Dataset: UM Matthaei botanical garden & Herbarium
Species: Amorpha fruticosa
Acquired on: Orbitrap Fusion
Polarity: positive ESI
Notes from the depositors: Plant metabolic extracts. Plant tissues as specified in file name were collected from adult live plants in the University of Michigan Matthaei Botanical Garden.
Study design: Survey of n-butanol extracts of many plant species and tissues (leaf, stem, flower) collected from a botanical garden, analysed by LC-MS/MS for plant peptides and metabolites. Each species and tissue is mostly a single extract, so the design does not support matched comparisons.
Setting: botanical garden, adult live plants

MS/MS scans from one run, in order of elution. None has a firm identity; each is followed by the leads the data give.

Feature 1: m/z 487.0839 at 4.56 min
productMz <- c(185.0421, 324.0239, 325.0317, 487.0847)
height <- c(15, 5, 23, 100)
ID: Tentatively Hyperoside, O=c1c(OC2OC(CO)C(O)C(O)C2O)c(-c2ccc(O)c(O)c2)oc2cc(O)cc(O)c12 or a related isomer (C21H20O12, [M+Na]+). Likely class: Flavonoids.
Peak formulas, by exact mass: 487.0847: precursor; 325.0317: C15H10NaO7+; 324.0239: C15H9NaO7+•; 185.0421: C6H10NaO5+
Candidates for C21H20O12 [M+Na]+, with the chance of each: Hyperoside, O=c1c(OC2OC(CO)C(O)C(O)C2O)c(-c2ccc(O)c(O)c2)oc2cc(O)cc(O)c12, p=65%; Isoquercitroside, O=c1c(OC2OC(C(O)CO)C(O)C2O)c(-c2ccc(O)c(O)c2)oc2cc(O)cc(O)c12, p=8%; other, p=27%

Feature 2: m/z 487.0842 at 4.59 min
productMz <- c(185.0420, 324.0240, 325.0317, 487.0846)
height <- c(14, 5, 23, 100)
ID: Tentatively Hyperoside, O=c1c(OC2OC(CO)C(O)C(O)C2O)c(-c2ccc(O)c(O)c2)oc2cc(O)cc(O)c12 or a related isomer (C21H20O12, [M+Na]+). Likely class: Flavonoids.
Peak formulas, by exact mass: 487.0846: precursor; 325.0317: C15H10NaO7+; 324.0240: C15H9NaO7+•; 185.0420: C6H10NaO5+
Candidates for C21H20O12 [M+Na]+, with the chance of each: Hyperoside, O=c1c(OC2OC(CO)C(O)C(O)C2O)c(-c2ccc(O)c(O)c2)oc2cc(O)cc(O)c12, p=65%; Isoquercitroside, O=c1c(OC2OC(C(O)CO)C(O)C2O)c(-c2ccc(O)c(O)c2)oc2cc(O)cc(O)c12, p=8%; other, p=27%

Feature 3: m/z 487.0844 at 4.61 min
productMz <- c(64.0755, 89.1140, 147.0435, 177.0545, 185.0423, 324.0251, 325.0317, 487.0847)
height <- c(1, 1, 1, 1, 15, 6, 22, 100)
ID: Tentatively Hyperoside, O=c1c(OC2OC(CO)C(O)C(O)C2O)c(-c2ccc(O)c(O)c2)oc2cc(O)cc(O)c12 or a related isomer (C21H20O12, [M+Na]+). Likely class: Flavonoids.
Peak formulas, by exact mass: 487.0847: precursor; 325.0317: C15H10NaO7+; 324.0251: C15H9NaO7+•; 185.0423: C6H10NaO5+; 177.0545: C10H9O3+; 147.0435: C9H7O2+
Candidates for C21H20O12 [M+Na]+, with the chance of each: Hyperoside, O=c1c(OC2OC(CO)C(O)C(O)C2O)c(-c2ccc(O)c(O)c2)oc2cc(O)cc(O)c12, p=65%; Isoquercitroside, O=c1c(OC2OC(C(O)CO)C(O)C2O)c(-c2ccc(O)c(O)c2)oc2cc(O)cc(O)c12, p=8%; other, p=27%

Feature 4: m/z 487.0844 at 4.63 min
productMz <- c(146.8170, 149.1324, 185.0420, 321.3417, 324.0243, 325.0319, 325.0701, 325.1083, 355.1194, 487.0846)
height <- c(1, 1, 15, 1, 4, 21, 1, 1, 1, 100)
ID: Tentatively Hyperoside, O=c1c(OC2OC(CO)C(O)C(O)C2O)c(-c2ccc(O)c(O)c2)oc2cc(O)cc(O)c12 or a related isomer (C21H20O12, [M+Na]+). Likely class: Flavonoids.
Peak formulas, by exact mass: 487.0846: precursor; 325.1083: C19H17O5+; 325.0701: C16H14NaO6+; 325.0319: C15H10NaO7+; 324.0243: C15H9NaO7+•; 185.0420: C6H10NaO5+
Candidates for C21H20O12 [M+Na]+, with the chance of each: Hyperoside, O=c1c(OC2OC(CO)C(O)C(O)C2O)c(-c2ccc(O)c(O)c2)oc2cc(O)cc(O)c12, p=64%; Isoquercitroside, O=c1c(OC2OC(C(O)CO)C(O)C2O)c(-c2ccc(O)c(O)c2)oc2cc(O)cc(O)c12, p=8%; other, p=28%

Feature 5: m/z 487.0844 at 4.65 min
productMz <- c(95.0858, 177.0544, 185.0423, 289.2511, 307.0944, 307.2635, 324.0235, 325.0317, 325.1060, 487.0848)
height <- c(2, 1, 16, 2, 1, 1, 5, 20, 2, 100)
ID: Tentatively Hyperoside, O=c1c(OC2OC(CO)C(O)C(O)C2O)c(-c2ccc(O)c(O)c2)oc2cc(O)cc(O)c12 or a related isomer (C21H20O12, [M+Na]+). Likely class: Flavonoids.
Peak formulas, by exact mass: 487.0848: precursor; 325.1060: C17H18NaO5+; 325.0317: C15H10NaO7+; 307.0944: C17H16NaO4+; 185.0423: C6H10NaO5+; 177.0544: C10H9O3+; 95.0858: C7H11+
Candidates for C21H20O12 [M+Na]+, with the chance of each: Hyperoside, O=c1c(OC2OC(CO)C(O)C(O)C2O)c(-c2ccc(O)c(O)c2)oc2cc(O)cc(O)c12, p=63%; Isoquercitroside, O=c1c(OC2OC(C(O)CO)C(O)C2O)c(-c2ccc(O)c(O)c2)oc2cc(O)cc(O)c12, p=8%; other, p=29%

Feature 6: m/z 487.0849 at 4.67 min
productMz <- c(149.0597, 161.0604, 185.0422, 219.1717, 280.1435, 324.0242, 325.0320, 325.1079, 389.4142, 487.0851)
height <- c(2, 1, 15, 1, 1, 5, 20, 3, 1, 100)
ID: Tentatively Hyperoside, O=c1c(OC2OC(CO)C(O)C(O)C2O)c(-c2ccc(O)c(O)c2)oc2cc(O)cc(O)c12 or a related isomer (C21H20O12, [M+Na]+). Likely class: Flavonoids.
Peak formulas, by exact mass: 487.0851: precursor; 325.1079: C19H17O5+; 325.0320: C15H10NaO7+; 324.0242: C15H9NaO7+•; 185.0422: C6H10NaO5+; 161.0604: C10H9O2+; 149.0597: C9H9O2+
Candidates for C21H20O12 [M+Na]+, with the chance of each: Hyperoside, O=c1c(OC2OC(CO)C(O)C(O)C2O)c(-c2ccc(O)c(O)c2)oc2cc(O)cc(O)c12, p=63%; Isoquercitroside, O=c1c(OC2OC(C(O)CO)C(O)C2O)c(-c2ccc(O)c(O)c2)oc2cc(O)cc(O)c12, p=8%; other, p=29%

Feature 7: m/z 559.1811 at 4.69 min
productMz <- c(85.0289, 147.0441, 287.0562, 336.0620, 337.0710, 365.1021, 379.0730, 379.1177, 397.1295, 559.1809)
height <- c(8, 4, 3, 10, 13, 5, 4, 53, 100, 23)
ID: Best ion formula, uncertain: C28H31O12+.
Peak formulas, by exact mass: 559.1809: precursor; 397.1295: C22H21O7+; 379.1177: C22H19O6+; 365.1021: C21H17O6+; 337.0710: C19H13O6+; 147.0441: C9H7O2+; 85.0289: C4H5O2+

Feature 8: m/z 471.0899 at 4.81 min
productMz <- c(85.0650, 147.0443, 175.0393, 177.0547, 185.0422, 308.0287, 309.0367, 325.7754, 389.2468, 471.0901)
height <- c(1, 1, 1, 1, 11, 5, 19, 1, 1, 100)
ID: [M+Na]+ of C21H20O11; probably Kaempferol-3-O-glucoside, O=c1c(OC2OC(CO)C(O)C(O)C2O)c(-c2ccc(O)cc2)oc2cc(O)cc(O)c12 or a near isomer. Likely class: Flavonoids.
Peak formulas, by exact mass: 471.0901: precursor; 309.0367: C15H10NaO6+; 308.0287: C15H9NaO6+•; 185.0422: C6H10NaO5+; 177.0547: C10H9O3+; 175.0393: C10H7O3+; 147.0443: C9H7O2+
Candidates for C21H20O11 [M+Na]+, with the chance of each: Kaempferol-3-O-glucoside, O=c1c(OC2OC(CO)C(O)C(O)C2O)c(-c2ccc(O)cc2)oc2cc(O)cc(O)c12, p=80%; kaempferol 3-O-glucofuranoside, O=c1c(OC2OC(C(O)CO)C(O)C2O)c(-c2ccc(O)cc2)oc2cc(O)cc(O)c12, p=4%; other, p=16%

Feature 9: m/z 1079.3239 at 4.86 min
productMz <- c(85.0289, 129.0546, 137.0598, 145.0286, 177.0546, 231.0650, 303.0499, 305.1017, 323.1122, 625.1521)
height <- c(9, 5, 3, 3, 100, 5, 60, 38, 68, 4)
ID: By mass alone: 129.0546 C6H9O3+, 85.0289 C4H5O2+. No formula scored well. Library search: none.

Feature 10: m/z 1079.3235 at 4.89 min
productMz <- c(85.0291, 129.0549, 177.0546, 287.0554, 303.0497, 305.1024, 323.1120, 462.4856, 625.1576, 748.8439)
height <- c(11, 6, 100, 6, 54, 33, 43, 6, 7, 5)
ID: By mass alone: 129.0549 C6H9O3+, 85.0291 C4H5O2+. No formula scored well. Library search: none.

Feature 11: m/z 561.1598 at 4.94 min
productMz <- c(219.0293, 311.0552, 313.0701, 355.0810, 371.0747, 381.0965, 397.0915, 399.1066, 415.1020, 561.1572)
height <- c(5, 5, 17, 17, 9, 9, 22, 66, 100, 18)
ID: [M+H]+ of C27H28O13; probably Apimaysin, CC1OC(c2c(O)cc3oc(-c4ccc(O)cc4)cc(=O)c3c2O)C(OC2OC(C)C(O)C(O)C2O)C(O)C1=O or a near isomer. Likely class: Flavonoids.
Peak formulas, by exact mass: 561.1572: precursor; 415.1020: C21H19O9+; 397.0915: C21H17O8+; 381.0965: C21H17O7+; 355.0810: C19H15O7+; 311.0552: C17H11O6+; 219.0293: C11H7O5+
Candidates for C27H28O13 [M+H]+, with the chance of each: Apimaysin, CC1OC(c2c(O)cc3oc(-c4ccc(O)cc4)cc(=O)c3c2O)C(OC2OC(C)C(O)C(O)C2O)C(O)C1=O, p=42%; CC1OC(c2c(O)cc(O)c3c(=O)cc(-c4ccc(O)cc4)oc23)C(OC2OC(C)C(O)C(O)C2O)C(=O)C1O, p=29%; other, p=29%

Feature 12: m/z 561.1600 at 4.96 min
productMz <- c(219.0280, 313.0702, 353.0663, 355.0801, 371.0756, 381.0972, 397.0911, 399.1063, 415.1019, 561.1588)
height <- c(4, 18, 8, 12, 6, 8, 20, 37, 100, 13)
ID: [M+H]+ of C27H28O13; probably Apimaysin, CC1OC(c2c(O)cc3oc(-c4ccc(O)cc4)cc(=O)c3c2O)C(OC2OC(C)C(O)C(O)C2O)C(O)C1=O or a near isomer. Likely class: Flavonoids.
Peak formulas, by exact mass: 561.1588: precursor; 415.1019: C21H19O9+; 397.0911: C21H17O8+; 381.0972: C21H17O7+; 371.0756: C19H15O8+; 353.0663: C19H13O7+; 313.0702: C17H13O6+
Candidates for C27H28O13 [M+H]+, with the chance of each: Apimaysin, CC1OC(c2c(O)cc3oc(-c4ccc(O)cc4)cc(=O)c3c2O)C(OC2OC(C)C(O)C(O)C2O)C(O)C1=O, p=42%; CC1OC(c2c(O)cc(O)c3c(=O)cc(-c4ccc(O)cc4)oc23)C(OC2OC(C)C(O)C(O)C2O)C(=O)C1O, p=29%; other, p=29%

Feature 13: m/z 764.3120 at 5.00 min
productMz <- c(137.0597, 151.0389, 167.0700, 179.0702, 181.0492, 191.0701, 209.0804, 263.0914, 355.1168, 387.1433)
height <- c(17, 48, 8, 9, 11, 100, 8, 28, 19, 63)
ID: Tentatively COc1cc(C2OC(c3cc(OC)c(OC(CO)C(O)c4ccc(OC5OC(CO)C(O)C(O)C5O)c(OC)c4)c(OC)c3)C3COCC23)ccc1O or a related isomer (C37H46O16, [M+NH4]+).
Peak formulas, by exact mass: 387.1433: C21H23O7+; 263.0914: C14H15O5+; 209.0804: C11H13O4+; 191.0701: C11H11O3+; 181.0492: C9H9O4+; 179.0702: C10H11O3+; 167.0700: C9H11O3+; 151.0389: C8H7O3+; 137.0597: C8H9O2+

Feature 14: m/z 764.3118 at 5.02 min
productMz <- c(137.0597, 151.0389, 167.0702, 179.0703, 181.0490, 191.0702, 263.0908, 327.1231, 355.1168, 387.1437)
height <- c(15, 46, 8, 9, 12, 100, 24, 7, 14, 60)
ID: Tentatively COc1cc(C2OC(c3cc(OC)c(OC(CO)C(O)c4ccc(OC5OC(CO)C(O)C(O)C5O)c(OC)c4)c(OC)c3)C3COCC23)ccc1O or a related isomer (C37H46O16, [M+NH4]+). Likely class: Lignan glycosides.
Peak formulas, by exact mass: 387.1437: C21H23O7+; 327.1231: C19H19O5+; 191.0702: C11H11O3+; 181.0490: C9H9O4+; 179.0703: C10H11O3+; 167.0702: C9H11O3+; 151.0389: C8H7O3+; 137.0597: C8H9O2+

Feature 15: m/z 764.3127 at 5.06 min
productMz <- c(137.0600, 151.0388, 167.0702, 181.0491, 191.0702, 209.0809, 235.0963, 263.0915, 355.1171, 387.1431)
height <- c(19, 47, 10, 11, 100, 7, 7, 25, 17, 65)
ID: Tentatively COc1cc(C2OC(c3cc(OC)c(OC(CO)C(O)c4ccc(OC5OC(CO)C(O)C(O)C5O)c(OC)c4)c(OC)c3)C3COCC23)ccc1O or a related isomer (C37H46O16, [M+NH4]+). Likely class: Lignan glycosides.
Peak formulas, by exact mass: 355.1171: C20H19O6+; 263.0915: C14H15O5+; 235.0963: C13H15O4+; 209.0809: C11H13O4+; 191.0702: C11H11O3+; 181.0491: C9H9O4+; 167.0702: C9H11O3+; 151.0388: C8H7O3+; 137.0600: C8H9O2+

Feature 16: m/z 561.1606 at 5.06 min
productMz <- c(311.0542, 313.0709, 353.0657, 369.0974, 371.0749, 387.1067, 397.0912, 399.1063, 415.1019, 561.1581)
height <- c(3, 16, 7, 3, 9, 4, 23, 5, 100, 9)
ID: C27H29O13+; most likely C27H28O13 as [M+H]+. No structure assigned.
Peak formulas, by exact mass: 561.1581: precursor; 415.1019: C21H19O9+; 397.0912: C21H17O8+; 353.0657: C19H13O7+; 313.0709: C17H13O6+
Candidates for C27H28O13 [M+H]+, with the chance of each: Apimaysin, CC1OC(c2c(O)cc3oc(-c4ccc(O)cc4)cc(=O)c3c2O)C(OC2OC(C)C(O)C(O)C2O)C(O)C1=O, p=30%; CC1OC(c2c(O)cc(O)c3c(=O)cc(-c4ccc(O)cc4)oc23)C(OC2OC(C)C(O)C(O)C2O)C(=O)C1O, p=24%; other, p=46%

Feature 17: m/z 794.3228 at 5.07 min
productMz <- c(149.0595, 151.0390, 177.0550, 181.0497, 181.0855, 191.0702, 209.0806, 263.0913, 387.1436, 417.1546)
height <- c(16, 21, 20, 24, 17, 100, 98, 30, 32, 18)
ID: Tentatively COc1cc(C(O)C(CO)Oc2c(OC)cc(C3OC(c4cc(OC)c(O)c(OC)c4)C4COCC34)cc2OC)ccc1OC1OC(CO)C(O)C(O)C1O or a related isomer (C38H48O17, [M+NH4]+). Likely class: Lignan glycosides.
Peak formulas, by exact mass: 417.1546: C22H25O8+; 387.1436: C21H23O7+; 263.0913: C14H15O5+; 209.0806: C11H13O4+; 191.0702: C11H11O3+; 181.0855: C10H13O3+; 181.0497: C9H9O4+; 177.0550: C10H9O3+; 151.0390: C8H7O3+; 149.0595: C9H9O2+

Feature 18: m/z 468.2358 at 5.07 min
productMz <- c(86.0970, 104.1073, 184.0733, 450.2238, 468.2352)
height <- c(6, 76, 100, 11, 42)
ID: A weak lead: LPC 12:2;O2, C20H38NO9P, [M+H]+.
Peak formulas, by exact mass: 468.2352: precursor; 184.0733: C5H15NO4P+; 104.1073: C5H14NO+; 86.0970: C5H12N+

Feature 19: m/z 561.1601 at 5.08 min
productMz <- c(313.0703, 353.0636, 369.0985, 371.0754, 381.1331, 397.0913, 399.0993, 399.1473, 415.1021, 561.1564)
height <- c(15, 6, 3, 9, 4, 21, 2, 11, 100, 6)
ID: C27H29O13+; most likely C27H28O13 as [M+H]+. No structure assigned. Likely class: Flavonoids.
Peak formulas, by exact mass: 561.1564: precursor; 415.1021: C21H19O9+; 397.0913: C21H17O8+; 313.0703: C17H13O6+
Candidates for C27H28O13 [M+H]+, with the chance of each: Apimaysin, CC1OC(c2c(O)cc3oc(-c4ccc(O)cc4)cc(=O)c3c2O)C(OC2OC(C)C(O)C(O)C2O)C(O)C1=O, p=30%; CC1OC(c2c(O)cc(O)c3c(=O)cc(-c4ccc(O)cc4)oc23)C(OC2OC(C)C(O)C(O)C2O)C(=O)C1O, p=24%; other, p=46%

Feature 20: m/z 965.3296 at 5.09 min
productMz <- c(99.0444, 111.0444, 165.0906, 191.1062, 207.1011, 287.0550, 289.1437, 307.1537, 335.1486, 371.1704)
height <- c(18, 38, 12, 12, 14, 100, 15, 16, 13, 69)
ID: By mass alone: 111.0444 C6H7O2+, 99.0444 C5H7O2+. No formula scored well. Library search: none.

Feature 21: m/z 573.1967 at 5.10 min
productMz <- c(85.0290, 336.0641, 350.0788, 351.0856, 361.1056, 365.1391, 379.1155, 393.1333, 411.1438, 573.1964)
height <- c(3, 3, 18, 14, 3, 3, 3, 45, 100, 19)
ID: C29H33O12+; most likely C29H32O12 as [M+H]+. No structure assigned.
Peak formulas, by exact mass: 573.1964: precursor; 411.1438: C23H23O7+; 393.1333: C23H21O6+; 350.0788: C20H14O6+•
Candidates for C29H32O12 [M+H]+, with the chance of each: COc1cc2c(cc1OC)-c1c(oc3c4c(ccc3c1=O)OC(C(C)(C)OC1OC(CO)C(O)C(O)C1O)C4)CO2, p=17%; COc1cc2c(cc1OC)-c1c(oc3c4c(ccc3c1=O)OC(C(C)(C)OC1OC(CO)C(O)C(O)C1O)C4)OC2, p=4%; other, p=79%

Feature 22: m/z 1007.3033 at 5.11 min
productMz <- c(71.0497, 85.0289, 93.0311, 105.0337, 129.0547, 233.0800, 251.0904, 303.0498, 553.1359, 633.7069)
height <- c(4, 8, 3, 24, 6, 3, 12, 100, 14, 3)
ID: By mass alone: 129.0547 C6H9O3+, 85.0289 C4H5O2+. No formula scored well. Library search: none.

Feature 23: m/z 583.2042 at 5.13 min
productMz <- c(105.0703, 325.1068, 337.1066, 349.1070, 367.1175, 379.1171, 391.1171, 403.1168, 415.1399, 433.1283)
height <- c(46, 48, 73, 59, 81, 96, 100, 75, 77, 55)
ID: Likely O=C(CCc1ccccc1)c1c(O)c(C2OC(CO)C(O)C(O)C2O)c(O)c(C2OC(CO)C(O)C(O)C2O)c1O (C27H34O14, [M+H]+). Much of the strong signal is not assigned to this ion.

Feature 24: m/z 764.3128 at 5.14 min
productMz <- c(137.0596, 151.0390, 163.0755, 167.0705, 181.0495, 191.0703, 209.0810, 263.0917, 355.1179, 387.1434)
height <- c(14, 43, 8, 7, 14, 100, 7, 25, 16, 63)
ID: Tentatively COc1cc(C2OC(c3cc(OC)c(OC(CO)C(O)c4ccc(OC5OC(CO)C(O)C(O)C5O)c(OC)c4)c(OC)c3)C3COCC23)ccc1O or a related isomer (C37H46O16, [M+NH4]+). Likely class: Lignan glycosides.
Peak formulas, by exact mass: 387.1434: C21H23O7+; 355.1179: C20H19O6+; 263.0917: C14H15O5+; 209.0810: C11H13O4+; 191.0703: C11H11O3+; 181.0495: C9H9O4+; 167.0705: C9H11O3+; 163.0755: C10H11O2+; 151.0390: C8H7O3+; 137.0596: C8H9O2+

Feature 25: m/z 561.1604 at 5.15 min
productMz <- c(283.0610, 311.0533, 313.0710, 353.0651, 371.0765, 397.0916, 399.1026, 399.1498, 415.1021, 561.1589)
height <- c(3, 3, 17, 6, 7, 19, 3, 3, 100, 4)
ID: C27H29O13+; most likely C27H28O13 as [M+H]+. No structure assigned.
Peak formulas, by exact mass: 561.1589: precursor; 415.1021: C21H19O9+; 397.0916: C21H17O8+; 371.0765: C19H15O8+; 353.0651: C19H13O7+; 313.0710: C17H13O6+
Candidates for C27H28O13 [M+H]+, with the chance of each: Apimaysin, CC1OC(c2c(O)cc3oc(-c4ccc(O)cc4)cc(=O)c3c2O)C(OC2OC(C)C(O)C(O)C2O)C(O)C1=O, p=30%; CC1OC(c2c(O)cc(O)c3c(=O)cc(-c4ccc(O)cc4)oc23)C(OC2OC(C)C(O)C(O)C2O)C(=O)C1O, p=24%; other, p=46%

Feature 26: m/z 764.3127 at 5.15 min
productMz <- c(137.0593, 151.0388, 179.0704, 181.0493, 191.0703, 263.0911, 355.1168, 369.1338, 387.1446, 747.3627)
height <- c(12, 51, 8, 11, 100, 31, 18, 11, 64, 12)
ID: Tentatively COc1cc(C2OC(c3cc(OC)c(OC(CO)C(O)c4ccc(OC5OC(CO)C(O)C(O)C5O)c(OC)c4)c(OC)c3)C3COCC23)ccc1O or a related isomer (C37H46O16, [M+NH4]+). Likely class: Lignan glycosides.
Peak formulas, by exact mass: 387.1446: C21H23O7+; 369.1338: C21H21O6+; 263.0911: C14H15O5+; 191.0703: C11H11O3+; 181.0493: C9H9O4+; 179.0704: C10H11O3+; 151.0388: C8H7O3+; 137.0593: C8H9O2+

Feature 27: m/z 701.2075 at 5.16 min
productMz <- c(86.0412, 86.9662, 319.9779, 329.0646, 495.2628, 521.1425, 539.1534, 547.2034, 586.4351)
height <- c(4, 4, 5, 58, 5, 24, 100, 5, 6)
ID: C32H38NaO16+; most likely C32H38O16 as [M+Na]+. No structure assigned. This scan alone may not settle the call.
Peak formulas, by exact mass: 547.2034: C24H35O14+; 539.1534: C26H28NaO11+; 521.1425: C26H26NaO10+; 329.0646: C15H14NaO7+

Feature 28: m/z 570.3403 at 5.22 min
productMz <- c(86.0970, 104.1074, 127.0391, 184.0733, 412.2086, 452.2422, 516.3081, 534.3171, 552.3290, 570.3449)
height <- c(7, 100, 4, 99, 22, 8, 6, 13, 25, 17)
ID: A weak lead: LPC 18:1;O3, C26H52NO10P, [M+H]+.
Peak formulas, by exact mass: 570.3449: precursor; 552.3290: C26H51NO9P+ (loss of H2O); 516.3081: C26H47NO7P+ (loss of 3 H2O); 452.2422: C20H39NO8P+; 184.0733: C5H15NO4P+; 104.1074: C5H14NO+; 86.0970: C5H12N+

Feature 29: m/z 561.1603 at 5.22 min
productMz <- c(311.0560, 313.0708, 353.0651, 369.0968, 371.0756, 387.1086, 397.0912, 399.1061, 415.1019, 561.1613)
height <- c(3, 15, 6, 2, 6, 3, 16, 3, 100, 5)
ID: C27H29O13+; most likely C27H28O13 as [M+H]+. No structure assigned. Likely class: Flavonoids.
Peak formulas, by exact mass: 561.1613: precursor; 415.1019: C21H19O9+; 397.0912: C21H17O8+; 371.0756: C19H15O8+; 353.0651: C19H13O7+; 313.0708: C17H13O6+
Candidates for C27H28O13 [M+H]+, with the chance of each: Apimaysin, CC1OC(c2c(O)cc3oc(-c4ccc(O)cc4)cc(=O)c3c2O)C(OC2OC(C)C(O)C(O)C2O)C(O)C1=O, p=30%; CC1OC(c2c(O)cc(O)c3c(=O)cc(-c4ccc(O)cc4)oc23)C(OC2OC(C)C(O)C(O)C2O)C(=O)C1O, p=24%; other, p=46%

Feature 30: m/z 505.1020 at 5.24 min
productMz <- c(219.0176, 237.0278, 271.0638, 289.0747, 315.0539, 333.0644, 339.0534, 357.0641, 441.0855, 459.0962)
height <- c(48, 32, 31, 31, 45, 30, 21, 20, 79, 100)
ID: Candidate ion formulas, none certain: C21H21N4O9S+ 0.24. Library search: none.

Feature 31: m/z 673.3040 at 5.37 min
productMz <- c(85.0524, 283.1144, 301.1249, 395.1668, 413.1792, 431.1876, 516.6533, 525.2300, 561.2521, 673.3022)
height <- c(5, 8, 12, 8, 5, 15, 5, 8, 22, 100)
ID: No formula scored well. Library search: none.

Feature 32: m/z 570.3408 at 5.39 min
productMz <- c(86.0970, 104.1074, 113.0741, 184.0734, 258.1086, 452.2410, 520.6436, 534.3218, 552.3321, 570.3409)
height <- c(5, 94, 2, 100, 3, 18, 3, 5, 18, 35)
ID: A weak lead: LPC 18:1;O3, C26H52NO10P, [M+H]+.
Peak formulas, by exact mass: 570.3409: precursor; 552.3321: C26H51NO9P+ (loss of H2O); 534.3218: C26H49NO8P+ (loss of 2 H2O); 452.2410: C20H39NO8P+; 184.0734: C5H15NO4P+; 104.1074: C5H14NO+; 86.0970: C5H12N+

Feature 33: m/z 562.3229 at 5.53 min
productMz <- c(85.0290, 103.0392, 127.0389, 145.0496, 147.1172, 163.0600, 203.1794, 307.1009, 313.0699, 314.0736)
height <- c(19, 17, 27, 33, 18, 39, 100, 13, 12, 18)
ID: C27H48NO11+; most likely C27H44O11 as [M+NH4]+. No structure assigned. This scan alone may not settle the call.
Peak formulas, by exact mass: 314.0736: C9H16NO11+; 203.1794: C15H23+; 163.0600: C6H11O5+; 147.1172: C11H15+; 145.0496: C6H9O4+; 127.0389: C6H7O3+; 103.0392: C4H7O3+; 85.0290: C4H5O2+

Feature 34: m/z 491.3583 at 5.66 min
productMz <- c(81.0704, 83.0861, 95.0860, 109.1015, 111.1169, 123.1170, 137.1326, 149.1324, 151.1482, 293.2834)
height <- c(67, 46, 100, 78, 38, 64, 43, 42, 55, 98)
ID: Candidate ion formulas, none certain: C26H51O8+ 0.75; C27H47N4O4+ 0.11. If right, neutral C26H50O8, [M+H]+. Under C26H51O8+: peaks explained: 293.2834 C20H37O+, 151.1482 C11H19+, 149.1324 C11H17+, 137.1326 C10H17+, 123.1170 C9H15+, 111.1169 C8H15+, 109.1015 C8H13+, 95.0860 C7H11+, 83.0861 C6H11+, 81.0704 C6H9+. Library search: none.
